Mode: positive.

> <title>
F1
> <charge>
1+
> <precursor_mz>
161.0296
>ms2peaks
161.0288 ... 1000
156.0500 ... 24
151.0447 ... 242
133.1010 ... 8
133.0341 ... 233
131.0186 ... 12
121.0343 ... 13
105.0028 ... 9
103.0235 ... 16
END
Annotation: Likely magnesium adduct ion: MgC4H9O5+. A better scan would help confirm this. It comes off at 0.7 min.

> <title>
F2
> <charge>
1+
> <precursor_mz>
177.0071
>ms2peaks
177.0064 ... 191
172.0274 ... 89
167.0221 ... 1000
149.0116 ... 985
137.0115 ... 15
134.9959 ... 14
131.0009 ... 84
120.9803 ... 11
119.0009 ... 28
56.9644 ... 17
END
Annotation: Reads as metal adduct ion. It comes off at 0.8 min.

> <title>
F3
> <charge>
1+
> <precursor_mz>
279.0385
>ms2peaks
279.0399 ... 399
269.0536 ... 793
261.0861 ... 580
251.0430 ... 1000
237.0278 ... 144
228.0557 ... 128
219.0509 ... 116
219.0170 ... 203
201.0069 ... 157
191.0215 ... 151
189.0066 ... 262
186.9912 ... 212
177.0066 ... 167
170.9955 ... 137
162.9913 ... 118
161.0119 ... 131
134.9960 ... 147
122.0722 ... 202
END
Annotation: Precursor loses CO to 251.0430, C2H2O to 237.0278, C2H4O2 to 219.0170. It comes off at 0.8 min.

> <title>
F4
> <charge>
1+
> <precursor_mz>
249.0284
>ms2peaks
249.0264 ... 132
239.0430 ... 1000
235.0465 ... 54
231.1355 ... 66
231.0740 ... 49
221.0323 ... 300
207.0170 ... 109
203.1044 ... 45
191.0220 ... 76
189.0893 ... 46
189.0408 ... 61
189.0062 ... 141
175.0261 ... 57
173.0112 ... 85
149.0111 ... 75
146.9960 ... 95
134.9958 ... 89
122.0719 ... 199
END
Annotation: Precursor loses CO to 221.0323, C2H2O to 207.0170, C2H4O2 to 189.0062. It comes off at 0.9 min.

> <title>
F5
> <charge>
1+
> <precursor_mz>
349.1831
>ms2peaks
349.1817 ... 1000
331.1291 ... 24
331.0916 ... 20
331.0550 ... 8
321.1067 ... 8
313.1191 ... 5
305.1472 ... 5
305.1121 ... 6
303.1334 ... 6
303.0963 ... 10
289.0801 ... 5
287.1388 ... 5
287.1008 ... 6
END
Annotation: The ion is C14H30NaO8+. This ion alone may not settle the call. It comes off at 1.3 min.

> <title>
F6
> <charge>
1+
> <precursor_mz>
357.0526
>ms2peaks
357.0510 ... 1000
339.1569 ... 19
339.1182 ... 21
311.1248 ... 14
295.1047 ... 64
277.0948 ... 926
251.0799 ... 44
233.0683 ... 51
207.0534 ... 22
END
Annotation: Precursor loses SO3 to 277.0948. It comes off at 1.8 min.

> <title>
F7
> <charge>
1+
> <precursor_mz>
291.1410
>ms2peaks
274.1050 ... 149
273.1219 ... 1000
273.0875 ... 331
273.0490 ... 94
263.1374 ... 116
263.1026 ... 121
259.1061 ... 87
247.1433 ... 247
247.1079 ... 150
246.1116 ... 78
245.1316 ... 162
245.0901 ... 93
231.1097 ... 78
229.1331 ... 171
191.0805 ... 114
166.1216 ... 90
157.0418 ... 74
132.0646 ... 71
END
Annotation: Low-mass fragments fit 166.1216 C10H16NO+, 132.0646 C5H10NO3+. It comes off at 2.1 min.

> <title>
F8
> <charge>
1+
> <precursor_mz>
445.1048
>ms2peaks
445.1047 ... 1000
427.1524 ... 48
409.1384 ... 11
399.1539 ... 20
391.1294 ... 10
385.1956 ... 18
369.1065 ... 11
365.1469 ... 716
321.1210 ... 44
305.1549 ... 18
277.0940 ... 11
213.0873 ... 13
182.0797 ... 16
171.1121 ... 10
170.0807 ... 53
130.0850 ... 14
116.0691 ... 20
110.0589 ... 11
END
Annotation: Precursor loses SO3 to 365.1469. Low-mass fragments fit 170.0807 C8H12NO3+. It comes off at 2.6 min.

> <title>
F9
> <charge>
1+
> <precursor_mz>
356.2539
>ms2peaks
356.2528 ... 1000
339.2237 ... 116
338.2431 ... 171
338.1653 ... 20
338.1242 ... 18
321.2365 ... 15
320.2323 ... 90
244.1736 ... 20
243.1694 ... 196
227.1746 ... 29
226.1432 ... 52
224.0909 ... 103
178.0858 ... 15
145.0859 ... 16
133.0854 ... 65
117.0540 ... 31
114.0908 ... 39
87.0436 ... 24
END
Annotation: Precursor loses H2O to 338.2431, 2 H2O to 320.2323. Assigned ions: 338.2431 C18H32N3O3+, 320.2323 C18H30N3O2+, 243.1694 C12H23N2O3+, 226.1432 C12H20NO3+. Ion C18H34N3O4+, likely [M+H]+ of C18H33N3O4; structure open. It comes off at 2.8 min.

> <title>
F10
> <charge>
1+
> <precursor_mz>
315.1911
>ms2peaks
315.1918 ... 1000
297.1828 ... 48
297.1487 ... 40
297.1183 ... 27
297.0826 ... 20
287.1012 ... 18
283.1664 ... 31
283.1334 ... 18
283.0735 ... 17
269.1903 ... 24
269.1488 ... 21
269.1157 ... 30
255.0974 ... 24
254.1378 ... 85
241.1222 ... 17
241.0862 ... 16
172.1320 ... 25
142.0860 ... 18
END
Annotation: Precursor loses C2H6O to 269.1488. Low-mass fragments fit 172.1320 C9H18NO2+, 142.0860 C7H12NO2+. It comes off at 2.8 min.

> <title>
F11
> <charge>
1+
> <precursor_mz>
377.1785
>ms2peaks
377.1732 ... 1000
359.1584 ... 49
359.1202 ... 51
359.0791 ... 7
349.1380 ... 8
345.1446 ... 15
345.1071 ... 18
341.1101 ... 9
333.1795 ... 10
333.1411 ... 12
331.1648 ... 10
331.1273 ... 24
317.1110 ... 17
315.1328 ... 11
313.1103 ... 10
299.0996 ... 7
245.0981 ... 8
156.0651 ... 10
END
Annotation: Low-mass fragments fit 156.0651 C7H10NO3+. It comes off at 2.9 min.

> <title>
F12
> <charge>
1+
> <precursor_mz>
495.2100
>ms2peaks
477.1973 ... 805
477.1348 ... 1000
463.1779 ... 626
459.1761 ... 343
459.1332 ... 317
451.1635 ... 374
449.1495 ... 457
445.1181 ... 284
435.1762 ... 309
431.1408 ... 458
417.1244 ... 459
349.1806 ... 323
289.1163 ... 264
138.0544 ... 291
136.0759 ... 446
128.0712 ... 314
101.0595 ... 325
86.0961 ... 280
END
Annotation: Precursor loses H2O to 477.1973. Low-mass fragments fit 138.0544 C7H8NO2+, 101.0595 C5H9O2+, 86.0961 C5H12N+. It comes off at 3.2 min.

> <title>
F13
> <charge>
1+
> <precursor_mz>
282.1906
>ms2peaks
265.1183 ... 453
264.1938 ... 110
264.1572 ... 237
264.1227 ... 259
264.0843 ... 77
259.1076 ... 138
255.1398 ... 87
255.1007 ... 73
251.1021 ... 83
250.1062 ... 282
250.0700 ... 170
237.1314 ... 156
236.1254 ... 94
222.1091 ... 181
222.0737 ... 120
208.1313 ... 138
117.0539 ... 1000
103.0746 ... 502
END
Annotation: Precursor loses C2H7N to 237.1314. Ion C12H28NO6+, likely [M+NH4]+ of C12H24O6; structure open. It comes off at 3.5 min.

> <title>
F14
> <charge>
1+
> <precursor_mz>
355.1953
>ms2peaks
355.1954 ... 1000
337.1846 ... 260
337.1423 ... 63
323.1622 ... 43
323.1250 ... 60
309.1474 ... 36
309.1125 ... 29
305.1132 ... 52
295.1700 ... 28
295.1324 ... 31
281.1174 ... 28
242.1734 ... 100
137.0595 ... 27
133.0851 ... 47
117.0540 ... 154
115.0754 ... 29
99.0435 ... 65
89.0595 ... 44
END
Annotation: Precursor loses H2O to 337.1846. Best ion formula, uncertain: C15H31O9+. A better scan would help confirm this. It comes off at 3.7 min.
Candidates for C15H30O9 [M+H]+, with the chance of each: COC(=O)COCCOCCOCCOCCOCCOCCO 17%; O=C(O)CCOCCOCCOCCOCCOCCOCCO 10%; other 73%

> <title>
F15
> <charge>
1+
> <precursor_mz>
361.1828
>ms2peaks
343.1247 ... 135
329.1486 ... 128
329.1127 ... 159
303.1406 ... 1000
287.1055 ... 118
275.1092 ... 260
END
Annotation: Candidate ion formulas, none certain: C21H29O3S+, score 0.30; C15H30NaO8+, score 0.13. It comes off at 3.8 min.

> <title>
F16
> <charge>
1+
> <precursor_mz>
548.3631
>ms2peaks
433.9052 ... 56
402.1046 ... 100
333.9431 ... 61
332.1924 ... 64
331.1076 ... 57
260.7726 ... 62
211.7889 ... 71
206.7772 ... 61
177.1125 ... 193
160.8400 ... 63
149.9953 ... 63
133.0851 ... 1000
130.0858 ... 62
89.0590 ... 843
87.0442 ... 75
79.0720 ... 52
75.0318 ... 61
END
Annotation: Ion C24H54NO12+, likely [M+NH4]+ of C24H50O12; structure open. Class: Organooxygen compounds. A better scan would help confirm this. It comes off at 3.9 min.
Candidates for C24H50O12 [M+NH4]+, with the chance of each: CCOCCOCCOCCOCCOCCOCCOCCOCCOCCOCCOCCO (in silico) 7%; OCCOCCOCCOCCOCCCCOCCOCCOCCOCCOCCOCCO (in silico) 3%; other 90%

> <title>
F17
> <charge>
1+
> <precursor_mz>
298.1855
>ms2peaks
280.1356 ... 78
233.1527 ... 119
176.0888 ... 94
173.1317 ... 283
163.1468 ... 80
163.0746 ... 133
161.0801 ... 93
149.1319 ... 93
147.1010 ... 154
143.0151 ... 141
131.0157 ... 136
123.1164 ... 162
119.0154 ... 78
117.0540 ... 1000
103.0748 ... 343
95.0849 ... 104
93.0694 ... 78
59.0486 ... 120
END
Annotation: Low-mass fragments fit 147.1010 C7H15O3+, 103.0748 C5H11O2+, 59.0486 C3H7O+. Candidate ion formulas, none certain: C12H28NO7+, score 0.73. Top candidate: [M+NH4]+ of C12H24O7. It comes off at 3.9 min.

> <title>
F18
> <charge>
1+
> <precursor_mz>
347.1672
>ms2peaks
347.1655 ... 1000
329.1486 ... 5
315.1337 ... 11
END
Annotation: Best ion formula, uncertain: C14H28NaO8+. This ion alone may not settle the call. It comes off at 4.2 min.

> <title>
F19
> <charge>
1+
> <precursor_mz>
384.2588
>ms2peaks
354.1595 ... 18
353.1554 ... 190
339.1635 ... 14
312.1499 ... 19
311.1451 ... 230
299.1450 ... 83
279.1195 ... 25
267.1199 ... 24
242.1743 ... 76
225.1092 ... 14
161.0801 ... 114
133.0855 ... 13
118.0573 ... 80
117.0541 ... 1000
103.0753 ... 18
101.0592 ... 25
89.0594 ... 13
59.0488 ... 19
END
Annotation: Best ion formula, uncertain: C17H38NO8+. It comes off at 4.2 min.

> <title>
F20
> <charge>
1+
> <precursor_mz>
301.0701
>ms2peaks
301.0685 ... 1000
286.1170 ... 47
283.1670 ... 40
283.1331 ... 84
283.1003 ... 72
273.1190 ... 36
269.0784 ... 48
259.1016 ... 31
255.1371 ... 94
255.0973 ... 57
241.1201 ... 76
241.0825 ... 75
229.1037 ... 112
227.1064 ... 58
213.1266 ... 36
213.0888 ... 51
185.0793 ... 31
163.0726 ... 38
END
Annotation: Best ion formula, uncertain: C16H13O6+. A better scan would help confirm this. It comes off at 4.4 min.

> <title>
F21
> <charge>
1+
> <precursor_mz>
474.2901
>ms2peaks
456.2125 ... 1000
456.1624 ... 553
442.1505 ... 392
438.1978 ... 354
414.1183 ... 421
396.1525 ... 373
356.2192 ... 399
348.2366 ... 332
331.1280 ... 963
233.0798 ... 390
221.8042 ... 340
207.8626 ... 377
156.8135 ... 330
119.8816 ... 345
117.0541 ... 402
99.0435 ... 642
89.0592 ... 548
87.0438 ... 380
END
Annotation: The ion is C20H44NO11+. A better scan would help confirm this. It comes off at 4.4 min.

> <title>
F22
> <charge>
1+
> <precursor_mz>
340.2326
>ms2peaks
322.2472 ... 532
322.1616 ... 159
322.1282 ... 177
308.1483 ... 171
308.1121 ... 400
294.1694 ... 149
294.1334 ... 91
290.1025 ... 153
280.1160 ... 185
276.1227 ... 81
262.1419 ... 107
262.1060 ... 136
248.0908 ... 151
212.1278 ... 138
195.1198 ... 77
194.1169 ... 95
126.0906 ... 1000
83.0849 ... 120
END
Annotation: Low-mass fragments fit 126.0906 C7H12NO+, 83.0849 C6H11+. It comes off at 4.6 min.

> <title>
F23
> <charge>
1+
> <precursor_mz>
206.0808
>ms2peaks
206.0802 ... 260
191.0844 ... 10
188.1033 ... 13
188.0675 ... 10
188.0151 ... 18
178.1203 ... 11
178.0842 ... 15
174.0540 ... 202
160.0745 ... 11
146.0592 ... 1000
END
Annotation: Precursor loses CH4O to 174.0540, C2H4O2 to 146.0592. Ion C11H12NO3+, likely [M+H]+ of C11H11NO3; structure open. A better scan would help confirm this. It comes off at 4.6 min.

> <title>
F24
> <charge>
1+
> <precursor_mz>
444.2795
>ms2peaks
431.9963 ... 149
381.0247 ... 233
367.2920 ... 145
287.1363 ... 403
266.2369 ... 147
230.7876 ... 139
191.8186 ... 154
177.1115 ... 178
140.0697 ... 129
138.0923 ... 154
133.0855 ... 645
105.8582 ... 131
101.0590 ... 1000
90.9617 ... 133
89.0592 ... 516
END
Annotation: Ion C19H42NO10+, likely [M+NH4]+ of C19H38O10; structure open. A better scan would help confirm this. It comes off at 4.7 min.
Candidates for C19H38O10 [M+NH4]+, with the chance of each: COC(=O)CCCOCCOCCOCCOCCOCCOCCOCCO (in silico) 6%; CCOC(=O)CCOCCOCCOCCOCCOCCOCCOCCO 5%; other 89%

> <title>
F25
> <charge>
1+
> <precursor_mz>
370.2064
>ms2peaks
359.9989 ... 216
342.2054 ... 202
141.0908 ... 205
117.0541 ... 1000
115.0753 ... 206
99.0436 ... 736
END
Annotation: Candidate ion formulas, none certain: C15H32NO9+, score 0.68. Assuming C15H32NO9+: peaks explained: 141.0908 C8H13O2+, 117.0541 C5H9O3+, 115.0753 C6H11O2+, 99.0436 C5H7O2+. It comes off at 4.7 min.

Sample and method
Source given for the study: environmental samples
MS platform: LTQ Orbitrap Elite
Material: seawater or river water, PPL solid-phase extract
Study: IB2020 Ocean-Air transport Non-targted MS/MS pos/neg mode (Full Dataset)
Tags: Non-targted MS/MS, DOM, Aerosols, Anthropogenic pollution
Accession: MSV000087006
